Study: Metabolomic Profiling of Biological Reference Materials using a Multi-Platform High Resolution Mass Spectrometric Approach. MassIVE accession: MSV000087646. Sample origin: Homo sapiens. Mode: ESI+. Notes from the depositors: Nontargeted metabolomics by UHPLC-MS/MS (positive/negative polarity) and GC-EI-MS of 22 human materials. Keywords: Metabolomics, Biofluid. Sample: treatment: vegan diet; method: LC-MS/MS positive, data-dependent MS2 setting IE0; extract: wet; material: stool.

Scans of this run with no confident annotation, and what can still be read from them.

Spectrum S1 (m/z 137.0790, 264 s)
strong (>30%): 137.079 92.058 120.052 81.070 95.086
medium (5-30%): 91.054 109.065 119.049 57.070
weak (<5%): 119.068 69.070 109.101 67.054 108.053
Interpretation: Composition C8H10NO+; not identified further. The selected precursor is its M+1 isotope peak.

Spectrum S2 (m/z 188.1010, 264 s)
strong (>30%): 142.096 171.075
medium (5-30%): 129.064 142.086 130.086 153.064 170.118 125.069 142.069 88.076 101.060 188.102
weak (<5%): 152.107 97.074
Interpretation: Mass differences fit NH3 to 171.075, H2O + NH3 to 153.064, CH2O2 to 142.096. By mass alone: 142.086 C7H12NO2+, 88.076 C4H10NO+. Formula: undetermined. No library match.

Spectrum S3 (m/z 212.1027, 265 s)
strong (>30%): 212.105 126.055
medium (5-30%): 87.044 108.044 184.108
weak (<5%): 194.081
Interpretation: Mass differences fit CO to 184.108. Ranked ion formulas (unconfirmed): C9H14N3O3+ (score 0.83, explains 94%). Top candidate: [M+H]+ of C9H13N3O3. Assuming C9H14N3O3+: main product ions: 184.108 C8H14N3O2+, 126.055 C6H8NO2+, 108.044 C6H6NO+, 87.044 C4H7O2+. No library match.

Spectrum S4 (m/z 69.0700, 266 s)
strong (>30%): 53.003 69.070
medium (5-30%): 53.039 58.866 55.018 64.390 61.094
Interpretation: Tentative composition C5H9+.

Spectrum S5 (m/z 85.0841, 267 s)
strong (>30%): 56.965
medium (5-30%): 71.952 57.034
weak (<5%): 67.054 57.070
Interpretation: Composition C5H10N+; not identified further. The selected precursor is its M+1 isotope peak.

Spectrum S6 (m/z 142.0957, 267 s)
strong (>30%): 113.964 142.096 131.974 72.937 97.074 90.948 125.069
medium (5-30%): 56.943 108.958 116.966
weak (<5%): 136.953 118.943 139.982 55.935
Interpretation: Likely inorganic or metal-containing ion. (p = 0.80)

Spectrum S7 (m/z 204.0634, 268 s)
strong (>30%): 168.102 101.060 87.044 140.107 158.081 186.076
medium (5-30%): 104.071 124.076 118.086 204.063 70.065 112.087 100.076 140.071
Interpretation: Tentative composition C9H11NNaO3+. A better scan would help confirm this.

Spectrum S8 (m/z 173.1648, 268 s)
strong (>30%): 173.165 [C9H21N2O+ (precursor)]
medium (5-30%): 128.107 [C7H14NO+ (loss of C2H7N)] 114.128 [C7H16N+ (loss of C2H5NO)] 86.096 [C5H12N+ (loss of C4H9NO)]
weak (<5%): 72.044 [C3H6NO+] 114.091 [C6H12NO+ (loss of C3H9N)] 131.118 [C6H15N2O+ (loss of C3H6)] 84.971
Interpretation: Tentatively N-[4-(propylamino)butyl]acetamide, CCCNCCCCNC(C)=O or a related isomer (C9H20N2O, [M+H]+). Class: Carboxylic acids and derivatives. (p = 0.68)

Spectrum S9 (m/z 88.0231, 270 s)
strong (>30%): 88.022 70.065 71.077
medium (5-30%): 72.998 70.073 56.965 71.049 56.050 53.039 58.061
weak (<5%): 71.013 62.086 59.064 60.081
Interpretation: By mass alone: 56.050 C3H6N+. Formula: undetermined. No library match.

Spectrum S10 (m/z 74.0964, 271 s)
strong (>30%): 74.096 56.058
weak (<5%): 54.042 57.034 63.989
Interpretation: Composition C4H12N+; not identified further.

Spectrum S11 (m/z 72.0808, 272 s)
strong (>30%): 72.081 [C4H10N+ (precursor)] 55.055 [C4H7+ (loss of NH3)]
medium (5-30%): 57.058
weak (<5%): 56.050 [C3H6N+ (loss of CH4)] 53.039
Interpretation: Composition C4H10N+; not identified further. (p = 1.00)

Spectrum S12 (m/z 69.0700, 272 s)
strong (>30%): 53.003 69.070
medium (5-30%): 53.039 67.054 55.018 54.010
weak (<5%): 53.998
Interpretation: Tentative composition C5H9+.

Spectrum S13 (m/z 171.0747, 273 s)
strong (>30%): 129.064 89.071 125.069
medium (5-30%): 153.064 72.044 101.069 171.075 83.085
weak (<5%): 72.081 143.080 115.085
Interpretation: Mass differences fit H2O to 153.064, C2H2O to 129.064, CH2O2 to 125.069. By mass alone: 89.071 C3H9N2O+, 72.044 C3H6NO+. Formula: undetermined. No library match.

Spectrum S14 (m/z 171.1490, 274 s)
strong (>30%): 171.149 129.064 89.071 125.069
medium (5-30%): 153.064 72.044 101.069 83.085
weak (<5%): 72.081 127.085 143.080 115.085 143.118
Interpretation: Tentative composition C9H19N2O+.

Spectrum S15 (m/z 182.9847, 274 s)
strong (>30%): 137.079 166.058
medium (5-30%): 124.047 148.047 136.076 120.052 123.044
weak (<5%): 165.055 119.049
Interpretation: Formula: undetermined. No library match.
